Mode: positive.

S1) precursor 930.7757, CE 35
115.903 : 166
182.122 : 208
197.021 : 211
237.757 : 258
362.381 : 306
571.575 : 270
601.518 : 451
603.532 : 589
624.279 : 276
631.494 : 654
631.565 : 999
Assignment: Ion formula C57H104NO8+; adduct and structure open. This scan alone may not settle the call. Observed at 13.9 min.

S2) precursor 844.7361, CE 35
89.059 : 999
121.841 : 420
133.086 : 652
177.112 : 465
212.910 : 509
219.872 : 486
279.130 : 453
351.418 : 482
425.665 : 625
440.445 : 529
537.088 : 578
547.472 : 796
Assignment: Tentative composition C53H98NO6+. Some main peaks are unassigned, so the spectrum may be mixed. Observed at 13.9 min.

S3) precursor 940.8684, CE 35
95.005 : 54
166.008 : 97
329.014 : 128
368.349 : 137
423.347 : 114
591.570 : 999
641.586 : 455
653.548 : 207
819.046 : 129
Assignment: Tentative composition C61H114NO5+. Observed at 13.9 min.
Peak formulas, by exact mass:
- 641.586: C43H77O3+
- 591.570: C39H75O3+
- 423.347: C26H47O4+

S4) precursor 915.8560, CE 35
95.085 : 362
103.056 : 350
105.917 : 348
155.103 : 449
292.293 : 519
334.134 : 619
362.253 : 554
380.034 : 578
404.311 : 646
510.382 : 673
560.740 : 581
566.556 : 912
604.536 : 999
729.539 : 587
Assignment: Tentative composition C59H112NO5+. What was isolated is the M+1 isotope of that ion. Observed at 13.9 min.

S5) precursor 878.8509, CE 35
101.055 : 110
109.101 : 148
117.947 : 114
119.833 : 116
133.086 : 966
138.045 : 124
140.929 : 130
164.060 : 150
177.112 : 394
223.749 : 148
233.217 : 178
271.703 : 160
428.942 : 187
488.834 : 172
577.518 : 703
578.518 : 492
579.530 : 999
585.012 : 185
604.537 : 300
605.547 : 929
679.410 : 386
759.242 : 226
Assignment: By mass alone: 133.086 C6H13O3+, 109.101 C8H13+. The spectrum may be mixed. Observed at 13.9 min.

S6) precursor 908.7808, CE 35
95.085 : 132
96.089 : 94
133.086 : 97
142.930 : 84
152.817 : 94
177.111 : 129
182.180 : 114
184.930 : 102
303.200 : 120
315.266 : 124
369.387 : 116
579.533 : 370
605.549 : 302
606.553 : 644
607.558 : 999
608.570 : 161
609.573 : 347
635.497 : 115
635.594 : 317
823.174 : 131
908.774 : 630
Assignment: Tentative composition C55H104NO8+. What was isolated is the M+2 isotope of that ion. The spectrum may be mixed. Observed at 13.9 min.

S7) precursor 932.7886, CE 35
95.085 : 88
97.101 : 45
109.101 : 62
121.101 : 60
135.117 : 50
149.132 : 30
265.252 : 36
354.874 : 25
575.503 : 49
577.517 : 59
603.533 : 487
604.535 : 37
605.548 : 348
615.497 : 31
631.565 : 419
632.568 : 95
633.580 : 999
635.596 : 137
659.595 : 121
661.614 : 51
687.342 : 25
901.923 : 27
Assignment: Tentative composition C57H106NO8+. Observed at 14.0 min.
Peak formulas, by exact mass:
- 659.595: C43H79O4+
- 635.596: C41H79O4+
- 633.580: C41H77O4+
- 631.565: C41H75O4+
- 605.548: C39H73O4+
- 603.533: C39H71O4+
- 577.517: C37H69O4+
- 575.503: C37H67O4+
- 135.117: C10H15+
- 121.101: C9H13+
- 109.101: C8H13+
- 97.101: C7H13+
- 95.085: C7H11+

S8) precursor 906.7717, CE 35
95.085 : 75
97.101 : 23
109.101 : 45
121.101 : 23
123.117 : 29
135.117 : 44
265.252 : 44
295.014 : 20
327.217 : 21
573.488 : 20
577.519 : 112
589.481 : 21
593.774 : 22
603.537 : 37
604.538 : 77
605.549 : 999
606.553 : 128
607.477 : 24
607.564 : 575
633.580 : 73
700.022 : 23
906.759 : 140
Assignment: Tentative composition C55H104NO8+. Observed at 14.0 min.
Peak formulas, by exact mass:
- 633.580: C41H77O4+
- 607.564: C39H75O4+
- 605.549: C39H73O4+
- 577.519: C37H69O4+
- 265.252: C18H33O+
- 135.117: C10H15+
- 109.101: C8H13+
- 95.085: C7H11+

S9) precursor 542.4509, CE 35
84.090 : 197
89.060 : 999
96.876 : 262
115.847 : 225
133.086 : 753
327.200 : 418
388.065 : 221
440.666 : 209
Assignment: By mass alone: 133.086 C6H13O3+, 89.060 C4H9O2+. Observed at 14.0 min.

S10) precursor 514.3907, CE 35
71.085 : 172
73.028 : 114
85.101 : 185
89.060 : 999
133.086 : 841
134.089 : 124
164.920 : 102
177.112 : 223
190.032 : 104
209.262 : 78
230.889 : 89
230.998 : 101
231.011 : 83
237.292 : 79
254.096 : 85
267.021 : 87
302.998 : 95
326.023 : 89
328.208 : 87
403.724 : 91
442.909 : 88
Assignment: By mass alone: 133.086 C6H13O3+, 89.060 C4H9O2+, 85.101 C6H13+, 73.028 C3H5O2+, 71.085 C5H11+. Observed at 14.0 min.

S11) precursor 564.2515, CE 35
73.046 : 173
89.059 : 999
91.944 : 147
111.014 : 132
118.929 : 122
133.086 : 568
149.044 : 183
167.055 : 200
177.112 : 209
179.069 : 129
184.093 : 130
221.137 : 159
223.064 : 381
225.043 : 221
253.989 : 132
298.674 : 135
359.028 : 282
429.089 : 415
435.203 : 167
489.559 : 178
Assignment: By mass alone: 149.044 C5H9O5+, 133.086 C6H13O3+, 89.059 C4H9O2+. The spectrum may be mixed. Observed at 14.0 min.

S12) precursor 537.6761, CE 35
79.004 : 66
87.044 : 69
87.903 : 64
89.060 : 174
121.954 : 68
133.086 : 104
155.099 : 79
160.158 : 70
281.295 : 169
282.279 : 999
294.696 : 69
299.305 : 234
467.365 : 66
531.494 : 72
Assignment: By mass alone: 133.086 C6H13O3+, 89.060 C4H9O2+, 87.044 C4H7O2+. Observed at 14.0 min.

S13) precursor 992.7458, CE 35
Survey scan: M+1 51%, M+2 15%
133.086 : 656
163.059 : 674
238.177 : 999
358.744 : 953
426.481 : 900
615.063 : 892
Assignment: Ion formula C50H106NO17+; adduct and structure open. This scan alone may not settle the call. Some main peaks are unassigned, so the spectrum may be mixed. Observed at 14.0 min.

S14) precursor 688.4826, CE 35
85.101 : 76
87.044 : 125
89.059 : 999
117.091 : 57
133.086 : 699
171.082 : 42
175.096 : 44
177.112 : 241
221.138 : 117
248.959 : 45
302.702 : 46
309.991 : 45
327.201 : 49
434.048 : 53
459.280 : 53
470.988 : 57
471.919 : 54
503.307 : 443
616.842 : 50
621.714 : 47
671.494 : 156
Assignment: Formula candidates: C33H70NO13+ 0.28. By mass alone: 133.086 C6H13O3+, 117.091 C6H13O2+, 89.059 C4H9O2+, 87.044 C4H7O2+, 85.101 C6H13+. Observed at 14.0 min.

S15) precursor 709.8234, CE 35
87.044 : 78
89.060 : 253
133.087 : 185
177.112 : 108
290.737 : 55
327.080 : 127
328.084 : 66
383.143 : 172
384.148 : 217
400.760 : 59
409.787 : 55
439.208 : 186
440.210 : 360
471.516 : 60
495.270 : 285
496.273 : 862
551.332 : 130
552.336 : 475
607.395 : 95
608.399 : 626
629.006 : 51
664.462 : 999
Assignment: By mass alone: 89.060 C4H9O2+, 87.044 C4H7O2+. The spectrum may be mixed. Observed at 14.0 min.

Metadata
Organism: Homo sapiens
MS platform: Obitrap ID-X Tribrid
Decomposition stage: Fresh
Material: tibial bone
Method: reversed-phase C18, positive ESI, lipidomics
Clinical group: deceased body donor
Time: 2-10 days (fresh, pre-placement)
Data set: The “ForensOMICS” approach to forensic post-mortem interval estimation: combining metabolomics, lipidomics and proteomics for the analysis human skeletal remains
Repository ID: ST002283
